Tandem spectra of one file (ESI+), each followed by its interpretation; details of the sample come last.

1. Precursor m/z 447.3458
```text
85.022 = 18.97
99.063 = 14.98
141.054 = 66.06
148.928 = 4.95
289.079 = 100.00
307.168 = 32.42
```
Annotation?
Best ion formula, uncertain: C28H47O4+. This scan alone may not settle the call. Much of the strong signal is not assigned to this ion. tR 54.6 min.

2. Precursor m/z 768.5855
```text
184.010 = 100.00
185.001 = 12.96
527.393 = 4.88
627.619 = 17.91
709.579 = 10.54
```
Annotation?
Best ion formula, uncertain: C44H83NO7P+. This scan alone may not settle the call. Much of the strong signal is not assigned to this ion. tR 55.1 min.

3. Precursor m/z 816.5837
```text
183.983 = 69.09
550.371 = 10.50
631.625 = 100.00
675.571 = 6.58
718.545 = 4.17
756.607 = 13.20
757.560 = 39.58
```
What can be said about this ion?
Best ion formula, uncertain: C46H84NNaO7P+. Another ion of the same compound would help confirm this. tR 54.9 min.

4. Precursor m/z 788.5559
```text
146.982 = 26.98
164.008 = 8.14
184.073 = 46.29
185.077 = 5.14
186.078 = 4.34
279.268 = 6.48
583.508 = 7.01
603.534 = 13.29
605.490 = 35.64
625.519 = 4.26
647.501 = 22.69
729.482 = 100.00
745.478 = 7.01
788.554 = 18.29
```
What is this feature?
Neutral losses: C3H9N to 729.482. Assigned ions: 729.482 C41H71NaO7P+, 279.268 C19H35O+, 164.008 C2H8NNaO4P+, 146.982 C2H5NaO4P+. Probably PC O-36:5, C44H80NO7P, as [M+Na]+. tR 55.1 min.

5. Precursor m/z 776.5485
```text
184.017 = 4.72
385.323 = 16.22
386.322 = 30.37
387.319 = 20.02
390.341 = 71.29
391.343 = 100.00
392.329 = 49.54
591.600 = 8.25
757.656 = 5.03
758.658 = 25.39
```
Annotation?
Best ion formula, uncertain: C45H77NO7P+. The selected precursor is its M+2 isotope peak. tR 55.2 min.

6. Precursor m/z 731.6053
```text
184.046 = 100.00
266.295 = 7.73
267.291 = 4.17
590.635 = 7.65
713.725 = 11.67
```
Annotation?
Best ion formula, uncertain: C41H84N2O6P+. This scan alone may not settle the call. tR 55.0 min.

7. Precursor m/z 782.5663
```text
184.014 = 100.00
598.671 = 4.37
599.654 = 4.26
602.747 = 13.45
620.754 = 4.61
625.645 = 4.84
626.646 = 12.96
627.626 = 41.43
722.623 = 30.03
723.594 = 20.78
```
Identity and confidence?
The ion is C44H81NO8P+. This scan alone may not settle the call. tR 54.8 min.

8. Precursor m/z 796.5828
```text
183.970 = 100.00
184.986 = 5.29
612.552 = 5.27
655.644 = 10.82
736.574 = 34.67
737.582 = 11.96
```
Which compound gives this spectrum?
Best ion formula, uncertain: C45H83NO8P+. This scan alone may not settle the call. Much of the strong signal is not assigned to this ion. tR 54.9 min.

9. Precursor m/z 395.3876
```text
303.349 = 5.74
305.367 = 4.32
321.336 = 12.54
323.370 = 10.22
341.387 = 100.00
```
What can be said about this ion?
Best ion formula, uncertain: C26H51O2+. This scan alone may not settle the call. Much of the strong signal is not assigned to this ion. tR 54.7 min.

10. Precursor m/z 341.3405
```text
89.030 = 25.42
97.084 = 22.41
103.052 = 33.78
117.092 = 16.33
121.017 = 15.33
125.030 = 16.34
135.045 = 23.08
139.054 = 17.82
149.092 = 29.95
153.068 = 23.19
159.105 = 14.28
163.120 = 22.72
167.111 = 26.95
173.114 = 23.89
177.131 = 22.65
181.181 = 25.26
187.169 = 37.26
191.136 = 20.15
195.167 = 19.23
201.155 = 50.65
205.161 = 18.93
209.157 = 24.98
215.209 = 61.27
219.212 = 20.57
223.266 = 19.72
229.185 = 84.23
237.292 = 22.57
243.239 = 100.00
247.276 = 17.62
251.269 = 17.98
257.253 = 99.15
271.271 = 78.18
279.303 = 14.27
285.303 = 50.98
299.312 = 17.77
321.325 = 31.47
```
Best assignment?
Peaks explained: 279.303 C20H39+, 187.169 C11H23O2+. Best ion formula, uncertain: C22H45O2+. Much of the strong signal is not assigned to this ion. tR 54.6 min.

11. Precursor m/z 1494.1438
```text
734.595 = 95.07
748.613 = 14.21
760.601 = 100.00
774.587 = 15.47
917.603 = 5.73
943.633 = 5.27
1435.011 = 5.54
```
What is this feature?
Best ion formula, uncertain: C80H164N2NaO16P2+. Another ion of the same compound would help confirm this. Much of the strong signal is not assigned to this ion. tR 55.3 min.

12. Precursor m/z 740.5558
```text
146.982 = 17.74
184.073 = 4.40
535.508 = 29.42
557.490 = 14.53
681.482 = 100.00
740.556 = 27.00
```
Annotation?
Neutral losses: C3H9N to 681.482. A weak lead: PC O-32:1, C40H80NO7P, [M+Na]+. tR 55.2 min.

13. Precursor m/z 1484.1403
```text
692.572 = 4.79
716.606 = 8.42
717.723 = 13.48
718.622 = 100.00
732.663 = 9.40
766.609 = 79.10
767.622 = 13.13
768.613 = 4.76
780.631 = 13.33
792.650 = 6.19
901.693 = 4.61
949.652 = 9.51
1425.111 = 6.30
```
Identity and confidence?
Best ion formula, uncertain: C84H161N2O14P2+. Another ion of the same compound would help confirm this. Much of the strong signal is not assigned to this ion. tR 55.0 min.

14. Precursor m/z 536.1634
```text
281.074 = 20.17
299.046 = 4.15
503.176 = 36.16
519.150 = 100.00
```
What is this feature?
Reads as siloxane background ion. This scan alone may not settle the call. tR 55.4 min.

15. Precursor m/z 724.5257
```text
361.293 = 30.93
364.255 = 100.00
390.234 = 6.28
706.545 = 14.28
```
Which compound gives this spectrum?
Best ion formula, uncertain: C41H75NO7P+. tR 55.1 min.

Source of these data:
Sample origin: Homo sapiens
Acquired on: LTQ Orbitrap Velos
Sample metadata: treatment: mock infection; material: Calu-3 2B4 cells; time: 18 hours; method: lipidomics, positive mode
Study: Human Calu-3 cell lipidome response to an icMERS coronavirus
